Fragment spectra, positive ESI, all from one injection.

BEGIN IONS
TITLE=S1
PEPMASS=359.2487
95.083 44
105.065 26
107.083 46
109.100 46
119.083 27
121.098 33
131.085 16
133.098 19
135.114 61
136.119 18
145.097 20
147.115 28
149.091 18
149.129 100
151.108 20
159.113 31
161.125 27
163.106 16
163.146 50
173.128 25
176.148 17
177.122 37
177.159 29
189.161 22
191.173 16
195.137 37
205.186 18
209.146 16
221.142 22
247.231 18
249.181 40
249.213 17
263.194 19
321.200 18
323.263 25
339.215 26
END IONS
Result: Small ions: 149.091 C5H13N2O3+, 105.065 C3H9N2O2+. Formula: undetermined. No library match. RT 10.5 min.

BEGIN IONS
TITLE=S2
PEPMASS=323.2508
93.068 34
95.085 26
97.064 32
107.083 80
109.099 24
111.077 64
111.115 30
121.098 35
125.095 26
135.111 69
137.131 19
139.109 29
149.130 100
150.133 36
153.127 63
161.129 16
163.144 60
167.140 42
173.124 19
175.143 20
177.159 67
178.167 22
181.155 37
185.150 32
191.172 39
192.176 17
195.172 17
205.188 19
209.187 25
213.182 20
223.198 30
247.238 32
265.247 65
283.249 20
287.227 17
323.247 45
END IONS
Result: Small ions: 135.111 C5H15N2O2+. Formula: undetermined. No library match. RT 10.3 min.

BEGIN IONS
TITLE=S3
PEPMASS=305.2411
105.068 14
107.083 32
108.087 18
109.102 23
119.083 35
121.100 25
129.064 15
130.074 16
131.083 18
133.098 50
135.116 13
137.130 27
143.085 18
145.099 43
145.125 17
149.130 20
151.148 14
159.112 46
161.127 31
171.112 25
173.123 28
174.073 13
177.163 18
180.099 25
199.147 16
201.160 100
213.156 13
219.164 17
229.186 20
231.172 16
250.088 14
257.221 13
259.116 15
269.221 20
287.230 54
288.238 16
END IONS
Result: Neutral losses: H2O to 287.230, 2 H2O to 269.221. Formula: undetermined. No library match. RT 10.5 min.

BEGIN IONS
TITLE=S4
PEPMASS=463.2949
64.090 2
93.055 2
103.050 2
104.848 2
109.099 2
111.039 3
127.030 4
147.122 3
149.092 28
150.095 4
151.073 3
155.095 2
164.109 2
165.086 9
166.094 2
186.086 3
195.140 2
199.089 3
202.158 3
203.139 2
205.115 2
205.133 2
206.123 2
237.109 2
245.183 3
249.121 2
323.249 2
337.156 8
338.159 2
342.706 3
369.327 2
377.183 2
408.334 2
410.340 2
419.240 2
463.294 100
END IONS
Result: Small ions: 93.055 C3H9O3+. Formula: undetermined. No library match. RT 10.2 min.

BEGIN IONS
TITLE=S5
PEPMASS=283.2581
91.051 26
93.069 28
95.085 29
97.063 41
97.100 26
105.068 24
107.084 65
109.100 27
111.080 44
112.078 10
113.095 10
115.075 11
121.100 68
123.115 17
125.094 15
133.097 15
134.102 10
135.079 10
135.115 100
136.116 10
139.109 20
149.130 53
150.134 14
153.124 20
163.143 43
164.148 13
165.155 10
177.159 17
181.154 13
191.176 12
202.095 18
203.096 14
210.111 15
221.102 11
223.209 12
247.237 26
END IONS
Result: Neutral losses: 2 H2O to 247.237. Formula: undetermined. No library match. RT 10.6 min.

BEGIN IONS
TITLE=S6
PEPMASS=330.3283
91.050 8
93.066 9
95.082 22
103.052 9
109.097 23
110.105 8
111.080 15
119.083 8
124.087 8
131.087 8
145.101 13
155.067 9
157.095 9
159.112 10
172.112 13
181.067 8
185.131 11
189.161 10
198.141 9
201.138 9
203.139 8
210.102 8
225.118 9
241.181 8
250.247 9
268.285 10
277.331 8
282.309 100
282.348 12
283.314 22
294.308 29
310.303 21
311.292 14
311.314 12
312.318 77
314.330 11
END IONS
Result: Neutral losses: H2O to 312.318, 2 H2O to 294.308. Formula: undetermined. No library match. RT 9.4 min.

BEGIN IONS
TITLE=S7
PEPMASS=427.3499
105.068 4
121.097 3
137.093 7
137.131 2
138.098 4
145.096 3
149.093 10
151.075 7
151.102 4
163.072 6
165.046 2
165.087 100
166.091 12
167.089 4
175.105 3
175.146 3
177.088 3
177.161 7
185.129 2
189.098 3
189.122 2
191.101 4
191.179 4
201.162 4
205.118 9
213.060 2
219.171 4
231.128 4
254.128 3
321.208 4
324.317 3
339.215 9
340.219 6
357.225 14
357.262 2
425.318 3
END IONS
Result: Formula candidates: C24H47N2O4+ (55% of fragment height). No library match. RT 10.5 min.

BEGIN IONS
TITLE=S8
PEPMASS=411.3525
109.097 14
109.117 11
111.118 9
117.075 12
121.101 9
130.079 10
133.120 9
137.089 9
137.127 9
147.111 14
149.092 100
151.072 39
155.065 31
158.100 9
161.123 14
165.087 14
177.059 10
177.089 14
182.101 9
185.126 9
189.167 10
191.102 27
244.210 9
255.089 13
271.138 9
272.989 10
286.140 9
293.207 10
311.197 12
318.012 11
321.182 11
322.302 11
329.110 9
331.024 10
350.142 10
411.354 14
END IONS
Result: Small ions: 147.111 C6H15N2O2+, 121.101 C9H13+, 111.118 C8H15+. Formula: undetermined. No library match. RT 9.9 min.

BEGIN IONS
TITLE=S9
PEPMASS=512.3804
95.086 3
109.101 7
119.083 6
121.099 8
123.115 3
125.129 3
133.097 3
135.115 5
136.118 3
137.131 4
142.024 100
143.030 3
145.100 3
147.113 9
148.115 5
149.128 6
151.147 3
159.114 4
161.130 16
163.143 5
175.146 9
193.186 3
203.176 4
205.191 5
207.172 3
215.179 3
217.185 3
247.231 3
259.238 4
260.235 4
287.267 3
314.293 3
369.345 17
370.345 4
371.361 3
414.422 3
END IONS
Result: Small ions: 163.143 C7H19N2O2+, 149.128 C6H17N2O2+, 109.101 C8H13+. Formula: undetermined. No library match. RT 11.2 min.

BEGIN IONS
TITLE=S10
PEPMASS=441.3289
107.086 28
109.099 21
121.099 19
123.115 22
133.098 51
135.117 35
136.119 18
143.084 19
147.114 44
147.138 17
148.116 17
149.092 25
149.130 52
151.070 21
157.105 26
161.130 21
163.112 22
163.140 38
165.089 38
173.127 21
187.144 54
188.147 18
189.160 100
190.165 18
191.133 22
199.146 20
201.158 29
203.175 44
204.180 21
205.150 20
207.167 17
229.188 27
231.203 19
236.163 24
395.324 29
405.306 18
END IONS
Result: Neutral losses: 2 H2O to 405.306, CH2O2 to 395.324. Small ions: 163.112 C11H15O+, 147.138 C8H19O2+, 135.117 C10H15+, 107.086 C8H11+. Formula: undetermined. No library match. RT 11.5 min.

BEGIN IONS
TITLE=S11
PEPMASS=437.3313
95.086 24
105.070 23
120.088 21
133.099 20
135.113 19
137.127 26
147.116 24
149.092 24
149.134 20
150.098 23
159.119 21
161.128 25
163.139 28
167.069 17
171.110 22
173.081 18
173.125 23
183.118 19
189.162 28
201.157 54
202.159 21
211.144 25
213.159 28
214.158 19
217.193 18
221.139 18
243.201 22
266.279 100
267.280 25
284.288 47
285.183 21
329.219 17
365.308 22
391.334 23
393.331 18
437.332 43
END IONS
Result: Small ions: 147.116 C11H15+, 105.070 C8H9+, 95.086 C7H11+. Formula: undetermined. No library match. RT 9.6 min.

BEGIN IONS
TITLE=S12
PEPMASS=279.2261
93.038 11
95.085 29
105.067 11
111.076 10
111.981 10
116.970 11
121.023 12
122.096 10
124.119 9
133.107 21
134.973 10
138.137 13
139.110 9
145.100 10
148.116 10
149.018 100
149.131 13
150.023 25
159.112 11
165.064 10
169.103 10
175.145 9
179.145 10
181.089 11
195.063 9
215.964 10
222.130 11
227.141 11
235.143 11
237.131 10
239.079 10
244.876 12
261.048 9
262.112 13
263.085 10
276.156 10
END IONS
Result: Formula: undetermined. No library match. RT 11.4 min.

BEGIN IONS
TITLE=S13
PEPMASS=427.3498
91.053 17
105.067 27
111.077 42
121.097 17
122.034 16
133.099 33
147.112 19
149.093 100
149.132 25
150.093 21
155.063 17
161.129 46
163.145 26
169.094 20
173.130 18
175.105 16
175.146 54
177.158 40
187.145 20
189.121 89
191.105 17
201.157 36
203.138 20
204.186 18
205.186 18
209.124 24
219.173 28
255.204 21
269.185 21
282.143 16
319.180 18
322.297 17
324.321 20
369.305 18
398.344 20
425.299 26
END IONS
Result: Small ions: 149.132 C11H17+. Formula: undetermined. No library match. RT 9.5 min.

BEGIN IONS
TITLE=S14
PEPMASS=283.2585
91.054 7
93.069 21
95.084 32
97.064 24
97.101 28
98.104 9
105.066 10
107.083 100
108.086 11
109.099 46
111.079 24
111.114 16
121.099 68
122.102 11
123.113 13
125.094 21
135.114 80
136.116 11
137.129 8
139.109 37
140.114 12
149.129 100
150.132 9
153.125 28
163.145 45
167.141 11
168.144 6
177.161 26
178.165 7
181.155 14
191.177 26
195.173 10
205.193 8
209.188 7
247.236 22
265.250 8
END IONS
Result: Neutral losses: 2 H2O to 247.236. Formula: undetermined. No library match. RT 10.3 min.

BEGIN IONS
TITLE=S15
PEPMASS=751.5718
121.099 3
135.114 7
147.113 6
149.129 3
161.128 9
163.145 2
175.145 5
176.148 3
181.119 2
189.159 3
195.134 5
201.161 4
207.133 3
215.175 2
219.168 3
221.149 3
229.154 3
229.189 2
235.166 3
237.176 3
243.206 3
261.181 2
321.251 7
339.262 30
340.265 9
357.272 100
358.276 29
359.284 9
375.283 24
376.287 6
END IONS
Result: Formula candidates: C41H81N2NaO6P+ (100% of fragment height). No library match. RT 10.2 min.

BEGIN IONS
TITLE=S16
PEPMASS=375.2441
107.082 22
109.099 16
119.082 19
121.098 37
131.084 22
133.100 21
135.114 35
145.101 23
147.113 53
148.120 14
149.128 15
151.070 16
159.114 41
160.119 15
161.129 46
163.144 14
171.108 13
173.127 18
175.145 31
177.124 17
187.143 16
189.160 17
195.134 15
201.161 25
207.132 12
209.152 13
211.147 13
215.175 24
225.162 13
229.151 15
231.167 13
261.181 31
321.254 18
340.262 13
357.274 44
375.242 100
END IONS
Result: Small ions: 145.101 C11H13+. Formula: undetermined. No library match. RT 10.2 min.

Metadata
Listed for the study as a whole: Homo sapiens, Rattus norvegicus
Instrument: maXis
Preparation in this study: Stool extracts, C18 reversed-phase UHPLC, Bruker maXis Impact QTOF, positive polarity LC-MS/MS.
Material: stool
Method: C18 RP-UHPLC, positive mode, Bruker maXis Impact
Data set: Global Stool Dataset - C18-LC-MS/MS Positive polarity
